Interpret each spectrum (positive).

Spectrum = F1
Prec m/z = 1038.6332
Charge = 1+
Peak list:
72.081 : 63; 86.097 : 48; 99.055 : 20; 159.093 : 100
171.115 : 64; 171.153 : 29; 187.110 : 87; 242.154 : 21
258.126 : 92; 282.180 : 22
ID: Small ions: 99.055 C4H7N2O+, 86.097 C5H12N+, 72.081 C4H10N+. Often a marker: 86.097 (leucine or isoleucine immonium); isomers are possible. Retention time: 136 s.

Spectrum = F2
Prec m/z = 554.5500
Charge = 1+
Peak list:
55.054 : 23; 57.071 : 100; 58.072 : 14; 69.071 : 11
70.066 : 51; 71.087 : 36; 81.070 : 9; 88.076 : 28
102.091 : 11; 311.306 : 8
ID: Ion formula probably C35H72NO3+. Confidence 0.88. Retention time: 136 s.
Peak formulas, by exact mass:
81.070 = C6H9+
71.087 = C5H11+
69.071 = C5H9+
57.071 = C4H9+
55.054 = C4H7+

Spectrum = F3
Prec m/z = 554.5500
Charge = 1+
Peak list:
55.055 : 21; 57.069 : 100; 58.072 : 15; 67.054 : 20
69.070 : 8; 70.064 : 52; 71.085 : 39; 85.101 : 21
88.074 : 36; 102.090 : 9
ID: Ion formula probably C35H72NO3+. Confidence 0.88. Retention time: 137 s.
Peak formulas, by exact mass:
85.101 = C6H13+
71.085 = C5H11+
69.070 = C5H9+
67.054 = C5H7+
57.069 = C4H9+
55.055 = C4H7+

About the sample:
Organism: Antarctic bacteria
Mass spectrometer: Agilent QTOF
Project: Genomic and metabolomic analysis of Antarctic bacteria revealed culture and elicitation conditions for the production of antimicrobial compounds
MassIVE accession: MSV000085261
